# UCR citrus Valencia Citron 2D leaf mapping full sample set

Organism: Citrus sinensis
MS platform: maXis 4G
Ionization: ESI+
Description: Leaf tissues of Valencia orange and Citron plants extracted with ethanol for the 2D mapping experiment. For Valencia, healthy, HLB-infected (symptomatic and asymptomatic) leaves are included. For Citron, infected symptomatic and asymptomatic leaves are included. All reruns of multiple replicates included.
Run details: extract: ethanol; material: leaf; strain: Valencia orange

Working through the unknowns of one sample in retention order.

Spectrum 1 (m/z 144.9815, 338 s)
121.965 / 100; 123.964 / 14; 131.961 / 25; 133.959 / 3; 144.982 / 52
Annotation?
Likely inorganic or metal-containing ion. (p = 0.80)

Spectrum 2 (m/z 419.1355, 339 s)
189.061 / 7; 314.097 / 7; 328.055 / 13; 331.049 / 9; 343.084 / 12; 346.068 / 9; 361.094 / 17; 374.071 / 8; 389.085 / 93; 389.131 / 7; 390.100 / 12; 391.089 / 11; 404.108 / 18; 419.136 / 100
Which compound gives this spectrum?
Fragments: 389.085 C19H17O9+, 361.094 C18H17O8+. Tentatively COc1ccc(-c2oc3c(OC)c(OC)c(OC)c(O)c3c(=O)c2OC)cc1OC or a related isomer (C21H22O9, [M+H]+). Likely class: Flavonoids. (p = 0.56)

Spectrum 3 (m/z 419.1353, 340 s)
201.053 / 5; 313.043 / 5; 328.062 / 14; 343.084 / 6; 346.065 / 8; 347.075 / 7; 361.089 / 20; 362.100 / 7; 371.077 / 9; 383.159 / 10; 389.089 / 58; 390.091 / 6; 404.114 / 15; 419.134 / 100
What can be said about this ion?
Tentatively COc1ccc(-c2oc3c(OC)c(OC)c(OC)c(O)c3c(=O)c2OC)cc1OC or a related isomer (C21H22O9, [M+H]+). Likely class: Flavonoids. (p = 0.58)

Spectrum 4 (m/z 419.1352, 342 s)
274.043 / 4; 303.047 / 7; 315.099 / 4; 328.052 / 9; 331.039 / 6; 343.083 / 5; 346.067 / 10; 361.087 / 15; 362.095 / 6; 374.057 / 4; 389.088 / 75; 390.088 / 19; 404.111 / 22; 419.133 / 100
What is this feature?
Likely formula C21H22O9 ([M+H]+, ion C21H23O9+). This scan alone may not settle the call. (p = 0.84)

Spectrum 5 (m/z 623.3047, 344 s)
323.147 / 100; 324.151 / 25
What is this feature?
Ion formula probably C30H48NaO12+. (p = 0.52)

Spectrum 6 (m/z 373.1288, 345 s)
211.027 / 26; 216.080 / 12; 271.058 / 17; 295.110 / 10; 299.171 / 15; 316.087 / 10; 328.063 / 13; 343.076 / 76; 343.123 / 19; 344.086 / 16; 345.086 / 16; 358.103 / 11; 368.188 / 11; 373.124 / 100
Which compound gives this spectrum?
Ion formula C20H21O7+; adduct and structure open. Much of the strong signal is not assigned to this ion.

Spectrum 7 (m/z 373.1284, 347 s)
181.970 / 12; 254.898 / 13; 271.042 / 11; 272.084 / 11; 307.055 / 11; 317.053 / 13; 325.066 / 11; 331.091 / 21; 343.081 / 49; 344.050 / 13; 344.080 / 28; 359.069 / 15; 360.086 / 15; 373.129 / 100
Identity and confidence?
Ion formula C20H21O7+; adduct and structure open. This scan alone may not settle the call. Much of the strong signal is not assigned to this ion.

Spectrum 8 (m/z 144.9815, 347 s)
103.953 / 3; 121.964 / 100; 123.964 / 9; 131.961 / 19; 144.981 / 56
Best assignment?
Likely inorganic or metal-containing ion. (p = 0.80)

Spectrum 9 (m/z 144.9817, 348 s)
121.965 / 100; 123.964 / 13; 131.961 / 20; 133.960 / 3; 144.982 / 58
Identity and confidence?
Likely inorganic or metal-containing ion. (p = 0.80)

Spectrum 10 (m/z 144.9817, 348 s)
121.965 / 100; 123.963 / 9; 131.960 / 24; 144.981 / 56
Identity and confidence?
Likely inorganic or metal-containing ion. (p = 0.80)

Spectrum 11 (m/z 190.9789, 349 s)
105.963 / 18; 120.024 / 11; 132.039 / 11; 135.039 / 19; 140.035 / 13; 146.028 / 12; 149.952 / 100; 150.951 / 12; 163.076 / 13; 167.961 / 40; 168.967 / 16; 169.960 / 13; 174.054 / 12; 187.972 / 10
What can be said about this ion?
Likely inorganic or metal-containing ion. This scan alone may not settle the call. (p = 0.78)

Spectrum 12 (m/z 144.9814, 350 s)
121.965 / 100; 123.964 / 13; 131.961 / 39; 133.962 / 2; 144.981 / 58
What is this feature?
Likely inorganic or metal-containing ion. (p = 0.80)

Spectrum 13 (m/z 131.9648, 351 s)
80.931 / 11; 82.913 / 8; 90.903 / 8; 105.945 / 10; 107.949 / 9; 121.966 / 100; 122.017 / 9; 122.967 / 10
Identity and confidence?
Likely inorganic or metal-containing ion. This scan alone may not settle the call. (p = 0.51)

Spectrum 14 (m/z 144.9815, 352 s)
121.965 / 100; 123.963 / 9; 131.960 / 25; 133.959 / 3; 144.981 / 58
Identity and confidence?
Likely inorganic or metal-containing ion. (p = 0.80)

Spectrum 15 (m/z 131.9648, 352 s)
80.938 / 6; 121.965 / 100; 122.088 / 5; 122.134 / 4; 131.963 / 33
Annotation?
Likely inorganic or metal-containing ion. This scan alone may not settle the call. (p = 0.78)

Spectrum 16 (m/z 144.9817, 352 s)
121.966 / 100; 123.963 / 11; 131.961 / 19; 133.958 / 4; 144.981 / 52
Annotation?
Likely inorganic or metal-containing ion. (p = 0.80)

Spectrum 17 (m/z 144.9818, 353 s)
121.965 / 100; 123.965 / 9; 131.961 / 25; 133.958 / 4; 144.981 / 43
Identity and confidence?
Likely inorganic or metal-containing ion. (p = 0.80)

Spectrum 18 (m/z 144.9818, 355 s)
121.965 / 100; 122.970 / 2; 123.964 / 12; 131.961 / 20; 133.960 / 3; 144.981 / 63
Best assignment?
Likely inorganic or metal-containing ion. (p = 0.80)

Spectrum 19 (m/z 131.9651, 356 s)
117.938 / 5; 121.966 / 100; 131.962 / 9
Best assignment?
Likely inorganic or metal-containing ion. This scan alone may not settle the call. (p = 0.75)

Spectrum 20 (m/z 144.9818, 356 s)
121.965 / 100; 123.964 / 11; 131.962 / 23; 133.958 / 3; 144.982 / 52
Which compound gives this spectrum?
Likely inorganic or metal-containing ion. (p = 0.80)

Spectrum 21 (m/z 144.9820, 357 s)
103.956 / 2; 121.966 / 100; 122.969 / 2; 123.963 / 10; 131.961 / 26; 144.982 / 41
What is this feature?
Likely inorganic or metal-containing ion. (p = 0.80)

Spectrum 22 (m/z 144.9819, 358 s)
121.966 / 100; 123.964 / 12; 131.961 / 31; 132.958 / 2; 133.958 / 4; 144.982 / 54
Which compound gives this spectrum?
Likely inorganic or metal-containing ion. (p = 0.80)

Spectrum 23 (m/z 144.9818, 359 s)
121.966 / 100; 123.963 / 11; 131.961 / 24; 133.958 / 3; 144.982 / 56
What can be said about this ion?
Likely inorganic or metal-containing ion. (p = 0.80)

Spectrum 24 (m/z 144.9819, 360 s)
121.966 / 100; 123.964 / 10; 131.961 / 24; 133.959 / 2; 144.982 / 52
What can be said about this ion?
Likely inorganic or metal-containing ion. (p = 0.80)

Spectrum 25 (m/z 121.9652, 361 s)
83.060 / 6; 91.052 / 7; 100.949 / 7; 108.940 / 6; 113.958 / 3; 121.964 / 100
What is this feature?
Likely inorganic or metal-containing ion. This scan alone may not settle the call. (p = 0.65)

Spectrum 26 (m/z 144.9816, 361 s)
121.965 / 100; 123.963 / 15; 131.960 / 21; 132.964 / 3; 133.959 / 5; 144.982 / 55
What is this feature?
Likely inorganic or metal-containing ion. (p = 0.80)

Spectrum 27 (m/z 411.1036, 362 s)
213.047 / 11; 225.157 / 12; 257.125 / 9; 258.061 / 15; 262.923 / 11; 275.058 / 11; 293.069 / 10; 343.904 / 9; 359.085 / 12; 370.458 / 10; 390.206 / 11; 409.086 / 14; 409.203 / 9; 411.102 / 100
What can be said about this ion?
Ion formula probably C20H20NaO8+. This scan alone may not settle the call.

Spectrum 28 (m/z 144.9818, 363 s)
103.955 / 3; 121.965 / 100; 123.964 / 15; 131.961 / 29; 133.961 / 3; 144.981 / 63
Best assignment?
Likely inorganic or metal-containing ion. (p = 0.80)

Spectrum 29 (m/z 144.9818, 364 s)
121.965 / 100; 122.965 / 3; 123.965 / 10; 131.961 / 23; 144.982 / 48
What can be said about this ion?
Likely inorganic or metal-containing ion. (p = 0.80)
